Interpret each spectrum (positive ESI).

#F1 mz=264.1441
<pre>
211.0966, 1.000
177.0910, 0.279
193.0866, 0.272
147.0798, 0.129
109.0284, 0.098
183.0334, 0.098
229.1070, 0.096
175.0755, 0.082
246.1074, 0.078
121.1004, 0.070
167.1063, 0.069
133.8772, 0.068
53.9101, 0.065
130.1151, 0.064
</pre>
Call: Ion formula probably C11H22NO6+. RT = 5.1 min.
Annotated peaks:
  229.1070 C11H17O5+ (H2O + NH3 lost)
  211.0966 C11H15O4+ (2 H2O + NH3 lost)
  193.0866 C11H13O3+ (H9NO3 lost)
  175.0755 C11H11O2+ (H11NO4 lost)
  167.1063 C10H15O2+ (CH7NO4 lost)
  147.0798 C10H11O+
  121.1004 C9H13+
  109.0284 C6H5O2+

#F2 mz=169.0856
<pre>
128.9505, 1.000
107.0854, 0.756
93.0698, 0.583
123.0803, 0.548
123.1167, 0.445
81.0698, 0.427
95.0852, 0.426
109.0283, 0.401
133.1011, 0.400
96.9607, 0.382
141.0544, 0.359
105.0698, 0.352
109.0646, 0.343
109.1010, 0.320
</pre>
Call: Likely formula C9H12O3 ([M+H]+, ion C9H13O3+). RT = 4.6 min.
Annotated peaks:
  141.0544 C7H9O3+ (C2H4 lost)
  123.0803 C8H11O+ (CH2O2 lost)
  109.0646 C7H9O+ (C2H4O2 lost)
  109.0283 C6H5O2+ (C3H8O lost)
  107.0854 C8H11+ (CH2O3 lost)
  105.0698 C8H9+ (CH2O2 + H2O lost)
  95.0852 C7H11+ (C2H2O3 lost)
  93.0698 C7H9+ (C2H4O3 lost)
  81.0698 C6H9+ (C3H4O3 lost)

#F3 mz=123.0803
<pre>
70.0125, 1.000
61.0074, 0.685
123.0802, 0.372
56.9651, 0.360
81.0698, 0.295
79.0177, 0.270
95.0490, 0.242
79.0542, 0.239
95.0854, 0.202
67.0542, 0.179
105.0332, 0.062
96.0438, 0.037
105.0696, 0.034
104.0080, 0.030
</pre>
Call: Likely formula C8H10O ([M+H]+, ion C8H11O+). RT = 4.9 min.
Annotated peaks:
  123.0802 C8H11O+ (precursor)
  95.0854 C7H11+ (CO lost)
  95.0490 C6H7O+ (C2H4 lost)
  81.0698 C6H9+ (C2H2O lost)
  79.0542 C6H7+ (C2H4O lost)
  79.0177 C5H3O+ (C3H8 lost)
  67.0542 C5H7+ (C3H4O lost)
Structure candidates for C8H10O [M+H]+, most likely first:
  1-Phenylethanol, CC(O)c1ccccc1 (0.05)
  2-Methylbenzyl alcohol, Cc1ccccc1CO (0.05)
  3-methylbenzyl alcohol, Cc1cccc(CO)c1 (0.04)
  not listed (0.86)

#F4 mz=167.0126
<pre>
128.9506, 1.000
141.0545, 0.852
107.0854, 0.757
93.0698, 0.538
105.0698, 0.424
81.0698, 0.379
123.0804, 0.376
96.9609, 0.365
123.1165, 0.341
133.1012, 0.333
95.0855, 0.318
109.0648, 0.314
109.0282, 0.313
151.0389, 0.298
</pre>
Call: Formula: undetermined. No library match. RT = 5.2 min

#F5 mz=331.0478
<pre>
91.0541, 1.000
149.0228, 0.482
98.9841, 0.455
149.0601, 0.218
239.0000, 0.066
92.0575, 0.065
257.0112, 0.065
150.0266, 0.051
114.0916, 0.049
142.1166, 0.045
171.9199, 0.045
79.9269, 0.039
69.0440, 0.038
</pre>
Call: Fragments with one fitting formula: 91.0541 C7H7+. Candidate ion formulas, none certain: C16H12ClN2O4+, score 0.13. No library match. RT = 4.9 min

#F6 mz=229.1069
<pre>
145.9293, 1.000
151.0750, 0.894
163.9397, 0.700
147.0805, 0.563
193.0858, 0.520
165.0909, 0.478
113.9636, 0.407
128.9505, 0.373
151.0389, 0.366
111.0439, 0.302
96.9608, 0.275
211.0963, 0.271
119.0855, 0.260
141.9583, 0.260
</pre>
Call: Likely formula C11H16O5 ([M+H]+, ion C11H17O5+). RT = 4.9 min.
Annotated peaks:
  211.0963 C11H15O4+ (H2O lost)
  193.0858 C11H13O3+ (2 H2O lost)
  165.0909 C10H13O2+ (CH2O2 + H2O lost)
  151.0750 C9H11O2+ (C2H6O3 lost)
  151.0389 C8H7O3+ (C3H10O2 lost)
  147.0805 C10H11O+ (CH6O4 lost)
  119.0855 C9H11+
  111.0439 C6H7O2+

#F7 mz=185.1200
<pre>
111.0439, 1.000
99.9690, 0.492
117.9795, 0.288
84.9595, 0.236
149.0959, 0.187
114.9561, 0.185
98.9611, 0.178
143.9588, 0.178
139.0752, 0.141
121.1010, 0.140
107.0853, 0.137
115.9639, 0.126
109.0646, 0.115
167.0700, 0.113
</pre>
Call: Formula: undetermined. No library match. RT = 5.0 min

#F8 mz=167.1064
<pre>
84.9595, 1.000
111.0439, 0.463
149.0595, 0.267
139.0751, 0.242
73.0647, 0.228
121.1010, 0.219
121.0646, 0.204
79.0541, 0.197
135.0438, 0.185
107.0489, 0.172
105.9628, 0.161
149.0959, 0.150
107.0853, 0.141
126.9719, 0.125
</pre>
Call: Ion formula C10H15O2+; adduct and structure open. RT = 4.9 min.
Annotated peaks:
  149.0959 C10H13O+ (H2O lost)
  139.0751 C8H11O2+ (C2H4 lost)
  121.1010 C9H13+ (CH2O2 lost)
  121.0646 C8H9O+ (C2H6O lost)
  111.0439 C6H7O2+ (C4H8 lost)
  107.0853 C8H11+ (C2H4O2 lost)
  107.0489 C7H7O+ (C3H8O lost)
  79.0541 C6H7+ (C4H8O2 lost)
  73.0647 C4H9O+ (C6H6O lost)
Structure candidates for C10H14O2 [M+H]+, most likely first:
  Nepetalactone, CC1=COC(=O)C2C(C)CCC12 (0.24)
  Perilla ketone, CC(C)CCC(=O)c1ccoc1 (0.13)
  2-Hexanoylfuran, CCCCCC(=O)c1ccco1 (0.06)
  5,5-dimethyl-2,3,4,6-tetrahydrocyclopenta[b]pyran-7-one, CC1(C)CC(=O)C2=C1CCCO2 (0.04)
  not listed (0.53)

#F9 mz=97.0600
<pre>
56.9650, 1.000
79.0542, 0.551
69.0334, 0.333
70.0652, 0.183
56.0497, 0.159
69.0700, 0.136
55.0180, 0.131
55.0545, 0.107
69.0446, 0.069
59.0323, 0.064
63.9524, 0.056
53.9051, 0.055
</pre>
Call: Formula: undetermined. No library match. RT = 5.0 min

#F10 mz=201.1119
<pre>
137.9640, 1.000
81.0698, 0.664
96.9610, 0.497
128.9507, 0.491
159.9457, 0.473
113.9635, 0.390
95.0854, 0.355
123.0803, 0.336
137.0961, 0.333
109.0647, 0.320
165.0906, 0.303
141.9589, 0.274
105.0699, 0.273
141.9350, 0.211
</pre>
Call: Likely formula C10H16O4 ([M+H]+, ion C10H17O4+). RT = 4.8 min

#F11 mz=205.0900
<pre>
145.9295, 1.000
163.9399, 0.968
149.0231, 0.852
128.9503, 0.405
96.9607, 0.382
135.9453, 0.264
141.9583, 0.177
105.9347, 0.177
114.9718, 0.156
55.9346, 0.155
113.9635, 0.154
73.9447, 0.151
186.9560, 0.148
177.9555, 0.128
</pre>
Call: Formula: undetermined. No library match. RT = 5.2 min

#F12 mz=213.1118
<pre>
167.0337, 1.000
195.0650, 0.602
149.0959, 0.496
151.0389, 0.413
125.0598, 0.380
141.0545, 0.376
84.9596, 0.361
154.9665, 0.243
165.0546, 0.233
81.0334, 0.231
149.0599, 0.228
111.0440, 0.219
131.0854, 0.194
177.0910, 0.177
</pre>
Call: Likely formula C11H16O4 ([M+H]+, ion C11H17O4+). RT = 4.6 min.
Annotated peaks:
  177.0910 C11H13O2+ (2 H2O lost)
  165.0546 C9H9O3+ (C2H8O lost)
  151.0389 C8H7O3+ (C3H10O lost)
  149.0959 C10H13O+ (CH2O2 + H2O lost)
  149.0599 C9H9O2+ (C2H8O2 lost)
  141.0545 C7H9O3+ (C4H8O lost)
  131.0854 C10H11+ (CH6O4 lost)
  125.0598 C7H9O2+ (C4H8O2 lost)
  111.0440 C6H7O2+
  81.0334 C5H5O+

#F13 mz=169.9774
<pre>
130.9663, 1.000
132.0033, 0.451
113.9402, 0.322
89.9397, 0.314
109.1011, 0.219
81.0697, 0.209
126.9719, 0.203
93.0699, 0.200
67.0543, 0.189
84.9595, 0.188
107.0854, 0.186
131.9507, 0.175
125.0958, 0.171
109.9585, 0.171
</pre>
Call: Probably not a sample metabolite as such: iron adduct ion, FeC4H6N2O2+. RT = 4.8 min

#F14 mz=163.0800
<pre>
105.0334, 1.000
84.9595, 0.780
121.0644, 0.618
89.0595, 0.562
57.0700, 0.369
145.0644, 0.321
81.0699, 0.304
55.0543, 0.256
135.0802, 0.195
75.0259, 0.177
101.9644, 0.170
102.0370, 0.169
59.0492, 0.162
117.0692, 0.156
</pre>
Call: Fragments with one fitting formula: 89.0595 C4H9O2+, 59.0492 C3H7O+, 57.0700 C4H9+, 55.0543 C4H7+. Formula: undetermined. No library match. RT = 4.7 min

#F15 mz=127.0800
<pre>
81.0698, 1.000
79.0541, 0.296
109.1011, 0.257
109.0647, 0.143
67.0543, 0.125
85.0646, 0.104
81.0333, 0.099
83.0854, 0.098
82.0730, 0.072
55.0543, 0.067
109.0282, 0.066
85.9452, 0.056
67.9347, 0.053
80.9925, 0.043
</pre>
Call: Formula: undetermined. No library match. RT = 5.0 min

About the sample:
Organisms in the study include: Bacteria, Fungi
Mass spectrometer: Q Exactive Plus
Preparation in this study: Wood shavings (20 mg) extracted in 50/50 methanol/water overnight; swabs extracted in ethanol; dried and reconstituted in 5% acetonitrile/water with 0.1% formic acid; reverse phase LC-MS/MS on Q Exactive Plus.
Method: reverse phase LC-MS/MS, Q Exactive Plus
Material: wood shavings extract
Extract: 50% methanol soak
Data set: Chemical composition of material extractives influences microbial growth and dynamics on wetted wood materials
Tags: metabolomics, built environment, wood
MassIVE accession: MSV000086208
